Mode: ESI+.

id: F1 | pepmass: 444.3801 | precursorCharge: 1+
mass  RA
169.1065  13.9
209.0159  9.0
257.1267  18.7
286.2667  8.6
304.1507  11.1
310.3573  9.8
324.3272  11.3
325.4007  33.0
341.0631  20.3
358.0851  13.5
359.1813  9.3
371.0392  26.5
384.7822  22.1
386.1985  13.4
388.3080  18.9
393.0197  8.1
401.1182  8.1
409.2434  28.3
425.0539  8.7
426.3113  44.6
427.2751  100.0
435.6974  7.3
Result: Reads as siloxane background ion. This scan alone may not settle the call. RT = 610 s

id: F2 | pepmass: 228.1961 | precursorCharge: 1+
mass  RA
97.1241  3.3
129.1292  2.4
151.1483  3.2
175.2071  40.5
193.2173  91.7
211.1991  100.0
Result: Ion formula probably C13H26NO2+. This scan alone may not settle the call. Much of the strong signal is not assigned to this ion. RT = 611 s

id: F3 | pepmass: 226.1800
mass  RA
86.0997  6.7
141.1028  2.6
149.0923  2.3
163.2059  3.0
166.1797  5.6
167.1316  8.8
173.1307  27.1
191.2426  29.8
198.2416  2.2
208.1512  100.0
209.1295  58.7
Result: Composition C13H24NO2+; not identified further. This scan alone may not settle the call. Much of the strong signal is not assigned to this ion. RT = 616 s

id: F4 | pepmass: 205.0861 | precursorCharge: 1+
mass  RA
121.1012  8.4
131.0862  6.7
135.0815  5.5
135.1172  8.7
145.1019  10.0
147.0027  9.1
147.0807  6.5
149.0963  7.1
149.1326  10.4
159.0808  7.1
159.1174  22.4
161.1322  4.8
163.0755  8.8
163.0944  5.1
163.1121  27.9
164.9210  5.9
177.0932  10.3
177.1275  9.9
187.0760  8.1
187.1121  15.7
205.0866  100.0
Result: Ion formula probably C12H13O3+. This scan alone may not settle the call. RT = 620 s

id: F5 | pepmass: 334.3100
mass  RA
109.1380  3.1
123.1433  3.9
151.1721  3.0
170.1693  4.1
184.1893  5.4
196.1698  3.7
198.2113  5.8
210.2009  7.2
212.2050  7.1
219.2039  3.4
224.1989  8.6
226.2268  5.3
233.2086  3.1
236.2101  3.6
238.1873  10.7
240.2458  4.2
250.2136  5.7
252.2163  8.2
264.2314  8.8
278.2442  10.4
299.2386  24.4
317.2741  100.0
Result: Ion formula probably C22H40NO+. This scan alone may not settle the call. RT = 623 s

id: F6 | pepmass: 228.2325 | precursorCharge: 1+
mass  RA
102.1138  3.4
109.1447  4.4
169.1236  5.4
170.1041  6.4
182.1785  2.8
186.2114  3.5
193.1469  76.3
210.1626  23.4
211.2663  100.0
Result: Ion formula probably C14H30NO+. This scan alone may not settle the call. Much of the strong signal is not assigned to this ion. RT = 624 s

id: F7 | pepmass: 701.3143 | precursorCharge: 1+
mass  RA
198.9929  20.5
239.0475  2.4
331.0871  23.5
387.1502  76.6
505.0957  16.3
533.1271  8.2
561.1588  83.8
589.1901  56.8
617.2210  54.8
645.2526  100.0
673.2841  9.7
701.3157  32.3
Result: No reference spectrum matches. Tentative formulas, best first: C35H50NaO13+ (score 0.56, explains 94%). The first would be C35H50O13 as [M+Na]+. Assuming C35H50NaO13+: peaks explained: 673.2841 C33H46NaO13+, 645.2526 C31H42NaO13+, 617.2210 C29H38NaO13+, 589.1901 C27H34NaO13+, 561.1588 C25H30NaO13+, 533.1271 C23H26NaO13+, 505.0957 C21H22NaO13+, 387.1502 C14H27O12+, 331.0871 C10H19O12+. Neutral losses: C4H8 to 645.2526. RT = 628 s

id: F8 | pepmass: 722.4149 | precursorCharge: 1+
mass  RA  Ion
191.1435  1.9  C13H19O+
213.1257  16.7  C13H18NaO+
532.2793  46.9
722.4158  100.0  precursor
Result: [M+Na]+ of C42H57N3O6; best candidate, uncertain: Antioxidant TH-1790, Cc1cc(C(C)(C)C)c(O)c(C)c1Cn1c(=O)n(Cc2c(C)cc(C(C)(C)C)c(O)c2C)c(=O)n(Cc2c(C)cc(C(C)(C)C)c(O)c2C)c1=O. RT = 632 s.
Chance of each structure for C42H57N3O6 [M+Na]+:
- 0.57 Antioxidant TH-1790, Cc1cc(C(C)(C)C)c(O)c(C)c1Cn1c(=O)n(Cc2c(C)cc(C(C)(C)C)c(O)c2C)c(=O)n(Cc2c(C)cc(C(C)(C)C)c(O)c2C)c1=O
- 0.04 CCc1cc(Cn2c(=O)n(Cc3cc(CC)c(O)c(C(C)(C)C)c3)c(=O)n(Cc3cc(CC)c(O)c(C(C)(C)C)c3)c2=O)cc(C(C)(C)C)c1O
- 0.04 CC(C)c1cc(Cn2c(=O)n(Cc3cc(C(C)C)c(O)c(C(C)C)c3)c(=O)n(Cc3cc(C(C)C)c(O)c(C(C)C)c3)c2=O)cc(C(C)C)c1O
- 0.35 none of these

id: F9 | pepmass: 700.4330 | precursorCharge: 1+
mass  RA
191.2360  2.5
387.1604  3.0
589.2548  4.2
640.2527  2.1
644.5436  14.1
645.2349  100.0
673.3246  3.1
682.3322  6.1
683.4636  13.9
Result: Ion formula probably C42H58N3O6+. This ion alone may not settle the call. RT = 636 s

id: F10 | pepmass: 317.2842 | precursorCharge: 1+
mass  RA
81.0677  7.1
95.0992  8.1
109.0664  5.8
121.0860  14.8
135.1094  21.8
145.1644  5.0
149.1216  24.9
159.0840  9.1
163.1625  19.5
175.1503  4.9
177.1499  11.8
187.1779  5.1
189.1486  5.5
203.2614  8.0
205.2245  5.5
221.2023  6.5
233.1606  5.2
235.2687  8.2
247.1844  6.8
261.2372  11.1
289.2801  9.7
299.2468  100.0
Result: Ion formula probably C22H37O+. This scan alone may not settle the call. Much of the strong signal is not assigned to this ion. RT = 637 s

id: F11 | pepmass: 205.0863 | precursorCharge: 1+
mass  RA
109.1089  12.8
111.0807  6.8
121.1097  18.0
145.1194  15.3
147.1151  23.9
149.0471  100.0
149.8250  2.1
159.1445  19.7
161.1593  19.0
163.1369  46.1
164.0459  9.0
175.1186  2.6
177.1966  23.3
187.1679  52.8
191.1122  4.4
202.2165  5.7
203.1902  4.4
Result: Ion formula probably C12H13O3+. This scan alone may not settle the call. Much of the strong signal is not assigned to this ion. RT = 641 s

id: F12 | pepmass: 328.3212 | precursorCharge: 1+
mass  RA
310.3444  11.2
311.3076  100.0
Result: Composition C20H42NO2+; not identified further. Much of the strong signal is not assigned to this ion. RT = 643 s

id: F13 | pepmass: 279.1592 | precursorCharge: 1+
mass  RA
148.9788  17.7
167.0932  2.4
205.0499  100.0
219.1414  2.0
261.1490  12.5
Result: Composition C16H23O4+; not identified further. This scan alone may not settle the call. Much of the strong signal is not assigned to this ion. RT = 650 s

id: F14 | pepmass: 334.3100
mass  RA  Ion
109.1264  3.1
123.1564  3.8
170.1653  2.9
196.1826  4.3
198.1912  5.8
210.2421  6.1
212.1628  6.7
219.1640  3.9
224.1885  8.0
226.2184  5.4
233.2095  3.0
236.2458  3.7
238.2096  10.1
240.2326  3.4
250.2269  5.8
252.2285  7.0
264.2380  8.0
278.2316  9.4
299.2970  25.0
316.2469  2.9
317.3081  100.0  C22H39N+•
334.3099  16.5  precursor
Result: Ion formula probably C22H40NO+. RT = 653 s

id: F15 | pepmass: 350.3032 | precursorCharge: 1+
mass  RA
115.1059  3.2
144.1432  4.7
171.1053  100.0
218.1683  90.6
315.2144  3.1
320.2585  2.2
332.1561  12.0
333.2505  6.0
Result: Composition C20H41NNaO2+; not identified further. This ion alone may not settle the call. RT = 654 s

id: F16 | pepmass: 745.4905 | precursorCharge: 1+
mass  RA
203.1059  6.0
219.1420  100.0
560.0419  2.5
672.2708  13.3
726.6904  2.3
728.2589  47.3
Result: Ion formula probably C44H65N4O6+. This ion alone may not settle the call. Much of the strong signal is not assigned to this ion. RT = 661 s

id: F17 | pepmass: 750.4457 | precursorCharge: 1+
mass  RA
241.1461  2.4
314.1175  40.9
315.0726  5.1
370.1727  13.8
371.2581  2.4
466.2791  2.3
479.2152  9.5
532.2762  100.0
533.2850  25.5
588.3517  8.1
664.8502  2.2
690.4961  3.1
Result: Ion formula probably C44H61N3NaO6+. This scan alone may not settle the call. RT = 663 s

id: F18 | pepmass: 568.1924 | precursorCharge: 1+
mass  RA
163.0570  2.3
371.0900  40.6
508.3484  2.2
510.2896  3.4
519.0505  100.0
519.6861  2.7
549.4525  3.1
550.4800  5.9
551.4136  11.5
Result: Reads as siloxane background ion. This scan alone may not settle the call. RT = 665 s

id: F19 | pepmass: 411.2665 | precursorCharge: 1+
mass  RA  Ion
125.1327  6.0  C9H17+
175.0159  62.2  C6H8O4P+
231.0787  100.0  C10H16O4P+
299.1414  2.2
329.2438  4.3
355.2043  52.6  C19H32O4P+ loss of C4H8
411.2675  7.2  precursor
Result: Ion formula probably C23H40O4P+. RT = 665 s.
Chance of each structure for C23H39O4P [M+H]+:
- 0.16 CCCCOP(=O)(OCCCC)Oc1ccc(C2CCC(CCC)CC2)cc1 (in silico)
- 0.84 none of these

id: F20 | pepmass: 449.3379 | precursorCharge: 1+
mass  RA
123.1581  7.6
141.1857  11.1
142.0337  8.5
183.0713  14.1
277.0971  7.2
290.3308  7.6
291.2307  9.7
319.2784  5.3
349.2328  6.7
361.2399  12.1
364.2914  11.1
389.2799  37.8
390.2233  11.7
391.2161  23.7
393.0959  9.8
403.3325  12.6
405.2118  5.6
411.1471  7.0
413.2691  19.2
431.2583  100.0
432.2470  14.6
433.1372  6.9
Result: Ion formula probably C26H45N2O4+. This scan alone may not settle the call. RT = 667 s

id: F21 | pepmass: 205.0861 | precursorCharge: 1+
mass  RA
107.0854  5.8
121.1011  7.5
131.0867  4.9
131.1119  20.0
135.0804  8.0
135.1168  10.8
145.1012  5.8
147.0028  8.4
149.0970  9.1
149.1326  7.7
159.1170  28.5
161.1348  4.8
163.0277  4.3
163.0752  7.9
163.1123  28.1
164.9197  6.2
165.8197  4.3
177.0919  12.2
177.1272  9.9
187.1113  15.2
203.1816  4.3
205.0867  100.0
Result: Ion formula probably C12H13O3+. This scan alone may not settle the call. RT = 674 s

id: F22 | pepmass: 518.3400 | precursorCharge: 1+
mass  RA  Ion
97.8526  4.3
132.1125  3.5
190.9716  3.8
213.1354  4.0
333.1252  6.3  C18H22O4P+
338.2964  3.5
340.7133  3.2
360.2827  4.0
389.1892  100.0  C22H30O4P+
445.2513  93.3  C26H38O4P+ loss of C4H11N
474.7865  3.4
498.8769  4.5
501.3141  38.1  C30H46O4P+ loss of NH3
Result: Ion formula probably C30H49NO4P+. This ion alone may not settle the call. RT = 677 s

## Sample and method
Organism or sample type: Homo sapiens
Acquired on: LTQ Velos ETD
Run details: method: LC-MS/MS lipidomics, positive mode; material: cerebrospinal fluid; clinical group: reference population, no known metabolic disease
Dataset: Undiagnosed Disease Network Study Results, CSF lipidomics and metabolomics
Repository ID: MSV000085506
